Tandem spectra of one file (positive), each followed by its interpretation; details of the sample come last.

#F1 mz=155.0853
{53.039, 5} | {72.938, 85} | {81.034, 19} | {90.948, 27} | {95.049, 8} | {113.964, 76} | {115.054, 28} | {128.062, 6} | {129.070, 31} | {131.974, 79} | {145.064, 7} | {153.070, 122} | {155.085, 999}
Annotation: Composition C12H11+; not identified further. Possibly formed in the source. tR 250 s.

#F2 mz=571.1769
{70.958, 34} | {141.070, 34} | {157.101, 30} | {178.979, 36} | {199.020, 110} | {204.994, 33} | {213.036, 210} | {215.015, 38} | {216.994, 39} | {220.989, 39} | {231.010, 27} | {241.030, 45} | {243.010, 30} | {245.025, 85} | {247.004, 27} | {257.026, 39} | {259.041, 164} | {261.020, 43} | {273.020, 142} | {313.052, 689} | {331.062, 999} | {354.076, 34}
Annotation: Ranked ion formulas (unconfirmed): C24H31N2O14+, score 0.50. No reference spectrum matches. tR 250 s.

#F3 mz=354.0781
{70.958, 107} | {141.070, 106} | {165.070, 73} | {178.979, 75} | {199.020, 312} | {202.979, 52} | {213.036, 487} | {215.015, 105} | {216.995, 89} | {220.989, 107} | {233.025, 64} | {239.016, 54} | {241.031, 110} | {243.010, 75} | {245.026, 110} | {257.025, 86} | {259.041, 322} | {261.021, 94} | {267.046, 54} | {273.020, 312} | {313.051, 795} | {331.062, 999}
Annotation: Reads as iron adduct ion (FeC18H20NO3+). (p = 0.83). tR 251 s.

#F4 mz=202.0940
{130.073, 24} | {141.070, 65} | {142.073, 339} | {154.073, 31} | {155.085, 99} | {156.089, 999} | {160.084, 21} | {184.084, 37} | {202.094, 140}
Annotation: Precursor loses CH2O2 to 156.089, C2H4O2 to 142.073. Formula: undetermined. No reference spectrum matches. tR 251 s.

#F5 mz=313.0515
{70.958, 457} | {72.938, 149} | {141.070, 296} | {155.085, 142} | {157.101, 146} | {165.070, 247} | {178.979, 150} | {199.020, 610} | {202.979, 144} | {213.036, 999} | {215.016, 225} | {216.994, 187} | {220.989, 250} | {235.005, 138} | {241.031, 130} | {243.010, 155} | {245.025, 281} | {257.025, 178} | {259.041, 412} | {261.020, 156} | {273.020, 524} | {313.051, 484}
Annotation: Precursor loses C6H6 to 235.005. Ranked ion formulas (unconfirmed): C14H11F2O6+, score 0.80. Top candidate: [M+H]+ of C14H10F2O6. Under C14H11F2O6+: fragments: 273.020 C11H7F2O6+, 215.016 C9H5F2O4+, 199.020 C9H5F2O3+, 178.979 C5HF2O5+, 165.070 C13H9+, 155.085 C12H11+, 141.070 C11H9+. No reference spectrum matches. tR 251 s.

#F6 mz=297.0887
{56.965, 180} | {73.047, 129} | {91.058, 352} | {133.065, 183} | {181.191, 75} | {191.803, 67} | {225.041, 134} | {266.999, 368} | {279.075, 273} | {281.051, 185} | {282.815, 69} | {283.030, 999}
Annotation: Composition C16H18KO3+; not identified further. Another ion of the same compound would help confirm this. Some main peaks are unassigned, so the spectrum may be mixed. tR 251 s.

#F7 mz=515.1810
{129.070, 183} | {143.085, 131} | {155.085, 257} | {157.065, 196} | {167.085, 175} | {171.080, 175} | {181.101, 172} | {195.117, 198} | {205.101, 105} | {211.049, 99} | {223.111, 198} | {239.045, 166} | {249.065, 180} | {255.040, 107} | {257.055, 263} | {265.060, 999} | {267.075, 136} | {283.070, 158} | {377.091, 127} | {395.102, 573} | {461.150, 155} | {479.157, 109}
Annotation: Ion formula probably C29H27N2O7+. Another ion of the same compound would help confirm this. (p = 0.70). tR 254 s.
Fragment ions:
- 461.150: C29H21N2O4+ (3 H2O lost)
- 395.102: C24H15N2O4+ (C5H12O3 lost)
- 265.060: C15H9N2O3+
- 257.055: C13H9N2O4+
- 255.040: C13H7N2O4+
- 249.065: C15H9N2O2+
- 239.045: C13H7N2O3+
- 205.101: C16H13+
- 195.117: C15H15+
- 181.101: C14H13+
- 171.080: C12H11O+
- 157.065: C11H9O+
- 155.085: C12H11+
- 143.085: C11H11+
- 129.070: C10H9+

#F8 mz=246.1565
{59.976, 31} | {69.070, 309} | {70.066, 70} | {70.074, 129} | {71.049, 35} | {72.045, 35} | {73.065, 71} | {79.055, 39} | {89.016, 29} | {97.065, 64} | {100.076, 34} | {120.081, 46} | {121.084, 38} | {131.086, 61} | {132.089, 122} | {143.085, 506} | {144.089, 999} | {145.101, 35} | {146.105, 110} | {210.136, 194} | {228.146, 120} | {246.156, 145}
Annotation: Ion formula probably C16H21O2+. What was isolated is the M+1 isotope of that ion. tR 256 s.

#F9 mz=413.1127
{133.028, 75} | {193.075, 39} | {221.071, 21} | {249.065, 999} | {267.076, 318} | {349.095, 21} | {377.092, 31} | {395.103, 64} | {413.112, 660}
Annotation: Ion C24H17N2O5+, likely [M+H]+ of C24H16N2O5; structure open. (p = 0.89). tR 258 s.
Fragment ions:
- 413.112: precursor
- 395.103: C24H15N2O4+ (H2O lost)
- 267.076: C15H11N2O3+ (C9H6O2 lost)
- 249.065: C15H9N2O2+ (C9H8O3 lost)
- 133.028: C8H5O2+

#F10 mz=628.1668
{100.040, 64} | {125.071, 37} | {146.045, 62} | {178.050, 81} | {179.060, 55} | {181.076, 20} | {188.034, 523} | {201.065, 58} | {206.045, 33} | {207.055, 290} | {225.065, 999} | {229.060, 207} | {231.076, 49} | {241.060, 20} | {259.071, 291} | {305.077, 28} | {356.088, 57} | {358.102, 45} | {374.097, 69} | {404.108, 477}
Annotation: Ion formula probably C31H26N5O10+. (p = 0.58). tR 259 s.
Fragment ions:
- 356.088: C17H14N3O6+
- 259.071: C13H11N2O4+
- 231.076: C12H11N2O3+
- 229.060: C12H9N2O3+
- 225.065: C13H9N2O2+
- 207.055: C13H7N2O+
- 201.065: C11H9N2O2+
- 188.034: C10H6NO3+
- 179.060: C12H7N2+
- 178.050: C9H8NO3+
- 146.045: C5H8NO4+
- 100.040: C4H6NO2+

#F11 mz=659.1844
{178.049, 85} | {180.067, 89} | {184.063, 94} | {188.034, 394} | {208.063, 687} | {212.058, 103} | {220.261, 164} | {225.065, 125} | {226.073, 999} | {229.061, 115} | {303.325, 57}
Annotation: Formula: undetermined. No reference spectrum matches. tR 260 s.

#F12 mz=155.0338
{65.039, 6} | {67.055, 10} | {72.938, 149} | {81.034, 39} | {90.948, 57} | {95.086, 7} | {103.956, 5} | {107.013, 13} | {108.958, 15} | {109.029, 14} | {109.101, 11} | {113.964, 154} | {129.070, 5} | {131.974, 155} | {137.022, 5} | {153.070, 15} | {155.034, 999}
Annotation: Ion C7H7O4+, likely [M+H]+ of C7H6O4; structure open. tR 260 s.

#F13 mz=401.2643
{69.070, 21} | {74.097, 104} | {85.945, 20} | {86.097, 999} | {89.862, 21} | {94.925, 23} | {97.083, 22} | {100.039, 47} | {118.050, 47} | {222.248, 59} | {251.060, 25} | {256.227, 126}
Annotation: Ion formula probably C20H37N2O6+. (p = 0.53). tR 261 s.
Fragment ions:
- 256.227: C15H30NO2+ (C5H7NO4 lost)
- 118.050: C4H8NO3+
- 100.039: C4H6NO2+
- 86.097: C5H12N+
- 74.097: C4H12N+

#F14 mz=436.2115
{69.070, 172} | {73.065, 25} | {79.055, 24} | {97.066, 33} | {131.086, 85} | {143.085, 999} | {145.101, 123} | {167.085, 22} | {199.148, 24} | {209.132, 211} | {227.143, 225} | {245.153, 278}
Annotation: Ion formula probably C26H30NO5+. (p = 0.51). tR 261 s.
Fragment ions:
- 245.153: C16H21O2+ (C10H9NO3 lost)
- 227.143: C16H19O+
- 209.132: C16H17+
- 145.101: C11H13+
- 143.085: C11H11+
- 131.086: C10H11+
- 69.070: C5H9+

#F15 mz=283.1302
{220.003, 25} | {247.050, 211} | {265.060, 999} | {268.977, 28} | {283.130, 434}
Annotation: Composition C16H20NaO3+; not identified further. Another ion of the same compound would help confirm this. Some main peaks are unassigned, so the spectrum may be mixed. tR 261 s.

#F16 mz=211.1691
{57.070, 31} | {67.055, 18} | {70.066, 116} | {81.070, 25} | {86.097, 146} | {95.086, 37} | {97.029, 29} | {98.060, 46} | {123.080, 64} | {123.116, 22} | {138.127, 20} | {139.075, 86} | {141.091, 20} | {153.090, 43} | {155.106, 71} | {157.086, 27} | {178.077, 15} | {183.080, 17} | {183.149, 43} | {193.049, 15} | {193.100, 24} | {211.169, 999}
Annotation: Precursor loses C4H8 to 155.106. Low-mass fragments fit 141.091 C8H13O2+, 123.080 C8H11O+, 97.029 C5H5O2+, 95.086 C7H11+, 81.070 C6H9+, 67.055 C5H7+, 57.070 C4H9+. Formula: undetermined. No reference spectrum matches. tR 264 s.

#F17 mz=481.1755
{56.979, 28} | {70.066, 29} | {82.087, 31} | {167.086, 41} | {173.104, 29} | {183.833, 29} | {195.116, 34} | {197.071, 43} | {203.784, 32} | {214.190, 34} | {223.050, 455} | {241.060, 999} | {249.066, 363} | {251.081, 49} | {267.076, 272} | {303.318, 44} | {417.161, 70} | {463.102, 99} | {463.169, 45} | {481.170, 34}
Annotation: Ion formula probably C29H25N2O5+. (p = 0.51). tR 264 s.
Fragment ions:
- 417.161: C28H21N2O2+ (CH2O2 + H2O lost)
- 267.076: C15H11N2O3+
- 249.066: C15H9N2O2+
- 241.060: C13H9N2O3+
- 223.050: C13H7N2O2+
- 197.071: C12H9N2O+
- 167.086: C13H11+

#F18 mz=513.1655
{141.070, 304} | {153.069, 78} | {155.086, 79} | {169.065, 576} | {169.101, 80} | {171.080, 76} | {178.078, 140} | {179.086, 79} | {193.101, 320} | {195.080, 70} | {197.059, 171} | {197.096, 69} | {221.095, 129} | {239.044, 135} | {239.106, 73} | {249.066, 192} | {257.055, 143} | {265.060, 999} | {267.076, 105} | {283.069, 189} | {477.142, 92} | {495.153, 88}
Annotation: Low-mass fragments fit 169.101 C13H13+, 155.086 C12H11+, 141.070 C11H9+. Formula: undetermined. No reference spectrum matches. tR 266 s.

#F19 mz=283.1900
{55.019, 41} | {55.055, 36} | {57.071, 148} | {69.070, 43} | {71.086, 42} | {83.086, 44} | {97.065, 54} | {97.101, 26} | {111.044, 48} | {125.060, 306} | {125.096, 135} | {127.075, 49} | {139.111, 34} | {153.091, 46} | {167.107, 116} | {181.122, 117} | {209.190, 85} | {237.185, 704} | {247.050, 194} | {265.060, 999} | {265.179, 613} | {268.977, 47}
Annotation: Composition C16H27O4+; not identified further. (p = 0.99). tR 267 s.
Fragment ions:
- 265.179: C16H25O3+ (H2O lost)
- 237.185: C15H25O2+ (CH2O2 lost)
- 209.190: C14H25O+ (C2H2O3 lost)
- 181.122: C11H17O2+ (C5H10O2 lost)
- 167.107: C10H15O2+ (C6H12O2 lost)
- 153.091: C9H13O2+ (C7H14O2 lost)
- 127.075: C7H11O2+ (C9H16O2 lost)
- 125.096: C8H13O+ (C8H14O3 lost)
- 125.060: C7H9O2+ (C9H18O2 lost)
- 111.044: C6H7O2+ (C10H20O2 lost)
- 97.065: C6H9O+ (C10H18O3 lost)
- 83.086: C6H11+
- 71.086: C5H11+
- 69.070: C5H9+
- 57.071: C4H9+
- 55.019: C3H3O+

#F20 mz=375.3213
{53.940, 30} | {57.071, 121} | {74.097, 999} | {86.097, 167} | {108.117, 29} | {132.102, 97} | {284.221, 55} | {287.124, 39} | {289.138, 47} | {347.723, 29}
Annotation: Ion formula probably C20H43N2O4+. (p = 0.78). tR 268 s.
Fragment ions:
- 132.102: C6H14NO2+
- 86.097: C5H12N+
- 74.097: C4H12N+
- 57.071: C4H9+

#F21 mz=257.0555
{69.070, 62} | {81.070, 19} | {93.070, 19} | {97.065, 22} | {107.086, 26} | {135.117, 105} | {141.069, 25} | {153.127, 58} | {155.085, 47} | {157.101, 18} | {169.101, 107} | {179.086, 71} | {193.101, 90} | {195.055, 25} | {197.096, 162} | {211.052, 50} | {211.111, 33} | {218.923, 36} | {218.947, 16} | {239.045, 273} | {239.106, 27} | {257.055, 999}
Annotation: Precursor loses H2O to 239.045, CH2O2 to 211.052. Low-mass fragments fit 107.086 C8H11+. Formula: undetermined. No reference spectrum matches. tR 270 s.

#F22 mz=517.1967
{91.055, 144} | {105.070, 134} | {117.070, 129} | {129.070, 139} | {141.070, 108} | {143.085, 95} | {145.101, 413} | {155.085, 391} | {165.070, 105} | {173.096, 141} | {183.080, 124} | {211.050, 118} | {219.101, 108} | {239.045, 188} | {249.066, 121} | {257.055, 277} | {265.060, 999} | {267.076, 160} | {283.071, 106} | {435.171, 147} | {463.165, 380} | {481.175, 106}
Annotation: Ion formula probably C29H29N2O7+. Another ion of the same compound would help confirm this. (p = 0.70). tR 271 s.
Fragment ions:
- 481.175: C29H25N2O5+ (2 H2O lost)
- 463.165: C29H23N2O4+ (3 H2O lost)
- 435.171: C28H23N2O3+ (CH6O4 lost)
- 283.071: C15H11N2O4+
- 267.076: C15H11N2O3+
- 265.060: C15H9N2O3+
- 257.055: C13H9N2O4+
- 249.066: C15H9N2O2+
- 239.045: C13H7N2O3+
- 219.101: C13H15O3+
- 211.050: C12H7N2O2+
- 183.080: C13H11O+
- 173.096: C12H13O+
- 165.070: C13H9+
- 155.085: C12H11+
- 145.101: C11H13+
- 143.085: C11H11+
- 141.070: C11H9+
- 129.070: C10H9+
- 117.070: C9H9+
- 105.070: C8H9+
- 91.055: C7H7+

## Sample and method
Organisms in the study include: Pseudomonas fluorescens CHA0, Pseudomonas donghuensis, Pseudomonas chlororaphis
Mass spectrometer: Q Exactive HF
Preparation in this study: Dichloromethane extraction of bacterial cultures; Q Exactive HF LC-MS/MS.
Extract: dichloromethane
Study: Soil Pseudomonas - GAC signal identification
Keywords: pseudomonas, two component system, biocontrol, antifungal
